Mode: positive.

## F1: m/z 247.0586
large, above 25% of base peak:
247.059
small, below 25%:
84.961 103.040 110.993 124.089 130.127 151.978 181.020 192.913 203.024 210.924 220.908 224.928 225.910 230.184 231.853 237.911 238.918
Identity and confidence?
Best ion formula, uncertain: C9H12KN4O2+. Another ion of the same compound would help confirm this. Eluted at 0.8 min.

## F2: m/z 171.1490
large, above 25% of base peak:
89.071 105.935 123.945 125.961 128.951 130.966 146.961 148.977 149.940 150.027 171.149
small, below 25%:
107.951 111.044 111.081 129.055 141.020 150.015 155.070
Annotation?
Ion C9H19N2O+, likely [M+H]+ of C9H18N2O; structure open. Some main peaks are unassigned, so the spectrum may be mixed. Eluted at 0.8 min.

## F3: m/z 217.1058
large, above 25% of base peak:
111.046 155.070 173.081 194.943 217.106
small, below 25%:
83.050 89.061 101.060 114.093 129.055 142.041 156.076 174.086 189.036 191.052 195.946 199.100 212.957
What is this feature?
[M+H]+ of C10H16O5; best candidate, uncertain: Lactone G (AA-DEG), O=C1CCCCC(=O)OCCOCCO1. This scan alone may not settle the call. Eluted at 0.8 min.
Chance of each structure for C10H16O5 [M+H]+: Lactone G (AA-DEG), O=C1CCCCC(=O)OCCOCCO1: 55%; none of these: 45%
Annotated peaks: m/z 83.050 C5H7O+ (C5H10O4 lost); m/z 89.061 C4H9O2+ (C6H8O3 lost); m/z 101.060 C5H9O2+ (C5H8O3 lost); m/z 111.046 C6H7O2+ (C4H10O3 lost); m/z 129.055 C6H9O3+ (C4H8O2 lost); m/z 173.081 C8H13O4+ (C2H4O lost); m/z 217.106 precursor

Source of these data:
Sample origin: Homo sapiens
Mass spectrometer: Q Exactive
Study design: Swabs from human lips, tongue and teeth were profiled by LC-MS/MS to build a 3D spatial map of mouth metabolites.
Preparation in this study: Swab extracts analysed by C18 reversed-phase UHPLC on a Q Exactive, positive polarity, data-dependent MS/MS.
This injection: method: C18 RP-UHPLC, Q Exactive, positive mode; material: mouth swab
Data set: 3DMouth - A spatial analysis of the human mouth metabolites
Keywords: Human, Swab, Mouth, Teeth
Repository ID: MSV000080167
